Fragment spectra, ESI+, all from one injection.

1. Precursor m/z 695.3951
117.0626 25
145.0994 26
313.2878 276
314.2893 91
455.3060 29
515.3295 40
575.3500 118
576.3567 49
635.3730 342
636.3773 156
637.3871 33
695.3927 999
Losses from the precursor: C2H4O2 to 635.3730, C6H12O6 to 515.3295. No confident formula. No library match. Observed at 9.3 min.

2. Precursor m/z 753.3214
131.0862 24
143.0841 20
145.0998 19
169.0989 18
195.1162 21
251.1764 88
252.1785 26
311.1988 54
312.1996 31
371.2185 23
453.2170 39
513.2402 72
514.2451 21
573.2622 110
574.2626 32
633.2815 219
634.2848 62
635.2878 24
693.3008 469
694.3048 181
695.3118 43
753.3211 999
Losses from the precursor: C2H4O2 to 693.3008, C6H12O6 to 573.2622. No confident formula. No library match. Observed at 6.9 min.

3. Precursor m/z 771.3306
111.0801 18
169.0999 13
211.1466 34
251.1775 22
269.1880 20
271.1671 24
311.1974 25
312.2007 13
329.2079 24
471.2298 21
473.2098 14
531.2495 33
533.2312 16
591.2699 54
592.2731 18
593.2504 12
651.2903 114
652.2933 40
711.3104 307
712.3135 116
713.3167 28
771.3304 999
Losses from the precursor: C2H4O2 to 711.3104, C6H12O6 to 591.2699. No confident formula. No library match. Observed at 6.0 min.

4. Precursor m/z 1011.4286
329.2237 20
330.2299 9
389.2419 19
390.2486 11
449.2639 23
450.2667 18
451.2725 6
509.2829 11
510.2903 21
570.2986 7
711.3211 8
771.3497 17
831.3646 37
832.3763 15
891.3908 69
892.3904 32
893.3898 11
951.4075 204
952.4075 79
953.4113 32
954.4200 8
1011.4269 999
Losses from the precursor: C2H4O2 to 951.4075, C6H12O6 to 831.3646. No confident formula. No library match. Observed at 7.3 min.

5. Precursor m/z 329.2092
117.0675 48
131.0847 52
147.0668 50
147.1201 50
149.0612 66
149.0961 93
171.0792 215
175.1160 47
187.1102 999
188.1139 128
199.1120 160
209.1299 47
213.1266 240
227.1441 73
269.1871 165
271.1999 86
Losses from the precursor: C2H4O2 to 269.1871. Formula candidates: C16H29N2O5+ 0.23. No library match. Observed at 7.8 min.

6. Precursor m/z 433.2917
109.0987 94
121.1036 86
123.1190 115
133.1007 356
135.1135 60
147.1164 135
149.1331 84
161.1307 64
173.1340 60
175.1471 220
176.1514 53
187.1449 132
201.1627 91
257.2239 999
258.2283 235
Low-mass fragments fit 123.1190 C9H15+, 121.1036 C9H13+. No confident formula. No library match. Observed at 8.2 min.

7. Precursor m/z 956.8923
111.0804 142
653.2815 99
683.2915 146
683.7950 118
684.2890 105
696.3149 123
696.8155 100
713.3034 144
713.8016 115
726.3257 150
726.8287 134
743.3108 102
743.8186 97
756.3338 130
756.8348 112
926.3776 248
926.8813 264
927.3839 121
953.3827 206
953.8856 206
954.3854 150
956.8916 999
Losses from the precursor: CH2O to 926.8813. No confident formula. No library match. Observed at 7.5 min.

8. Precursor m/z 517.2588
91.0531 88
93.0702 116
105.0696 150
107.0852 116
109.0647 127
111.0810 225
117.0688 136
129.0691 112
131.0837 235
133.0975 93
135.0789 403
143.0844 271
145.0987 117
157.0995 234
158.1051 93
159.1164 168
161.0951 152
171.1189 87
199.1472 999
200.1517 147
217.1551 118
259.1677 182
No confident formula. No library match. Observed at 5.9 min.

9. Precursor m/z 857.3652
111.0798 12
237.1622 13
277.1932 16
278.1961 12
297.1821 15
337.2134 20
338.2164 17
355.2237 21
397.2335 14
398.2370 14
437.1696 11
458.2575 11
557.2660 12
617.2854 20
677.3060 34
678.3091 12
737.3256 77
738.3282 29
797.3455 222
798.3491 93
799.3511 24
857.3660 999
Losses from the precursor: C2H4O2 to 797.3455, C6H12O6 to 677.3060. No confident formula. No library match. Observed at 6.2 min.

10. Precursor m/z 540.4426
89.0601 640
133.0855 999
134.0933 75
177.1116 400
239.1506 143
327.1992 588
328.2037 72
[M+NH4]+ of C28H58O8; a weak lead is CCCCCCCCCCCCCCOCCOCCOCCOCCOCCOCCOCCO or something close to it. Class: Organooxygen compounds. Observed at 8.5 min.
Possible structures for C28H58O8 [M+NH4]+ (probability): CCCCCCCCCCCCCCOCCOCCOCCOCCOCCOCCOCCO 59% | not listed 41%
Peak assignments: 239.1506 = C10H23O6+ | 327.1992 = C14H31O8+

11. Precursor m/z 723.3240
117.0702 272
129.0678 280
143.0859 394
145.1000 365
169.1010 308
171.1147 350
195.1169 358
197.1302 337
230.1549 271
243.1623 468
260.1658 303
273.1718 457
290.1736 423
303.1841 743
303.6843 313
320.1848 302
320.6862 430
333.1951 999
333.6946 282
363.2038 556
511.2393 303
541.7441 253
Formula candidates: C34H52NaO15+ 0.09. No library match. Observed at 7.1 min.

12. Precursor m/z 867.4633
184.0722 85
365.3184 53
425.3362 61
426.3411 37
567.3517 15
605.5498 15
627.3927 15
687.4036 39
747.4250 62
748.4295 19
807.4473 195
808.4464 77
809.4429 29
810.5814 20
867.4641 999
Losses from the precursor: C2H4O2 to 807.4473, C6H12O6 to 687.4036. No confident formula. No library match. Observed at 9.4 min.

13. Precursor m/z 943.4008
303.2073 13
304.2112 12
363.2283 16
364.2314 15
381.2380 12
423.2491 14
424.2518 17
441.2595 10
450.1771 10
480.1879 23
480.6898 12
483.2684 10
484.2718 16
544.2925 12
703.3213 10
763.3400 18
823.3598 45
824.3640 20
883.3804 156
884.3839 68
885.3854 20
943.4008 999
Losses from the precursor: C2H4O2 to 883.3804, C6H12O6 to 763.3400. No confident formula. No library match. Observed at 6.3 min.

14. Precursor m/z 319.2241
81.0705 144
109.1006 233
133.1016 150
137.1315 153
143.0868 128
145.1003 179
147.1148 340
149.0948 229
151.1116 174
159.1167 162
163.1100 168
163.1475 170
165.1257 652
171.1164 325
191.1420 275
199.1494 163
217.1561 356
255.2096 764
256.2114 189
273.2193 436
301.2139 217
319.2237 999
Losses from the precursor: H2O to 301.2139, CH2O2 to 273.2193, CH2O2 + H2O to 255.2096. Formula candidates: C15H31N2O5+ 0.67; C18H32NaO3+ 0.12. If C15H31N2O5+: peaks explained: 301.2139 C15H29N2O4+, 273.2193 C14H29N2O3+, 255.2096 C14H27N2O2+, 217.1561 C10H21N2O3+, 171.1164 C13H15+, 165.1257 C6H17N2O3+, 163.1475 C12H19+, 163.1100 C6H15N2O3+, 159.1167 C12H15+, 151.1116 C10H15O+, 147.1148 C6H15N2O2+, 145.1003 C11H13+, 143.0868 C11H11+, 137.1315 C10H17+, 133.1016 C10H13+, 109.1006 C8H13+, 81.0705 C6H9+. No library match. Observed at 7.1 min.

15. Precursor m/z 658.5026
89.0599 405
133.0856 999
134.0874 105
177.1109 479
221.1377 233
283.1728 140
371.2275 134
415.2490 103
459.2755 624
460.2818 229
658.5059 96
Ion formula probably C33H72NO11+. Class: Organooxygen compounds. Observed at 8.1 min.
Peak assignments: 89.0599 = C4H9O2+ | 133.0856 = C6H13O3+ | 221.1377 = C10H21O5+ | 283.1728 = C19H23O2+ | 371.2275 = C16H35O9+ | 658.5059 = C33H72NO11+ (precursor)

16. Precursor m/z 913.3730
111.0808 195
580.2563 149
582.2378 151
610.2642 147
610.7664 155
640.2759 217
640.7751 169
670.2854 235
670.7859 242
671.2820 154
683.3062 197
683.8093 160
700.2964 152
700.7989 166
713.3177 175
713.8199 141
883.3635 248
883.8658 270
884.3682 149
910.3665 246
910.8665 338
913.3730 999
Losses from the precursor: CH2O to 883.3635. No confident formula. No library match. Observed at 7.4 min.

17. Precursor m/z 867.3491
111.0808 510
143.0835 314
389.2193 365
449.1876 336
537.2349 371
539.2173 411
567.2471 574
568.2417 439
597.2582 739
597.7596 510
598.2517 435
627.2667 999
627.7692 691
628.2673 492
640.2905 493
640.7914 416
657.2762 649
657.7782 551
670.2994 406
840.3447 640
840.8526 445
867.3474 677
Losses from the precursor: HCN to 840.3447. No confident formula. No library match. Observed at 7.3 min.

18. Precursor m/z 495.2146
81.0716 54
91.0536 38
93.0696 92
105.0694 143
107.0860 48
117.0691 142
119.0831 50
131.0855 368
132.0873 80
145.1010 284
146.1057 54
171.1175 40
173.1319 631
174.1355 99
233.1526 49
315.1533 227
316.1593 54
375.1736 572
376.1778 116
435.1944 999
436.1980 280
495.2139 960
Losses from the precursor: C2H4O2 to 435.1944, C6H12O6 to 315.1533. Low-mass fragments fit 81.0716 C6H9+. Formula candidates: C27H31N2O7+ 0.10. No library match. Observed at 6.4 min.

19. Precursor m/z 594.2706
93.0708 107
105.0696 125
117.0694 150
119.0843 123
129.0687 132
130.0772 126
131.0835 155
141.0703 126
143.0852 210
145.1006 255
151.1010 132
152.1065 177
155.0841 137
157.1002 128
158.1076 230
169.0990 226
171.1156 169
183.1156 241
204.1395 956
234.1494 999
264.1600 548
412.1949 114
Low-mass fragments fit 93.0708 C7H9+. No confident formula. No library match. Observed at 6.9 min.

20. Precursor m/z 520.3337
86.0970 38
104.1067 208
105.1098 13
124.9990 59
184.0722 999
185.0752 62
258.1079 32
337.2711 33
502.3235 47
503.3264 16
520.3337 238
Tentatively the lipid LPC 18:2 (C26H50NO7P, [M+H]+). Observed at 6.8 min.
Peak assignments: 104.1067 = C5H14NO+ | 124.9990 = C2H6O4P+ | 184.0722 = C5H15NO4P+

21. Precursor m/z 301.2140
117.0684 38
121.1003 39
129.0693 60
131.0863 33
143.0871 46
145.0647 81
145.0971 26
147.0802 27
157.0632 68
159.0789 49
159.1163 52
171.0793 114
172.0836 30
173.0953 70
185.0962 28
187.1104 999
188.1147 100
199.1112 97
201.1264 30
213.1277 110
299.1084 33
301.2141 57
Ion C20H29O2+, likely [M+H]+ of C20H28O2; structure open. Observed at 6.9 min.

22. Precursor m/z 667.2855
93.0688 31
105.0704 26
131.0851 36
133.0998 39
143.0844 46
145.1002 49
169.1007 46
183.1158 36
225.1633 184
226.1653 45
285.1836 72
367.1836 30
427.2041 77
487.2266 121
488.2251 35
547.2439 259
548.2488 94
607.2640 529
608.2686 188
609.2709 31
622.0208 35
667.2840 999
Losses from the precursor: C2H4O2 to 607.2640, C6H12O6 to 487.2266. No confident formula. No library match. Observed at 6.8 min.

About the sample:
Source given for the study: food metagenome
Acquired on: maXis
Preparation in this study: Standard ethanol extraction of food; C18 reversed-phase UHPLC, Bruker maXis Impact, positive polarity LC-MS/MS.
Extract: ethanol
Method: C18 RP-UHPLC, positive polarity, maXis Impact
Material: food
Title: GFOP - Food - Plate9 complex
Repository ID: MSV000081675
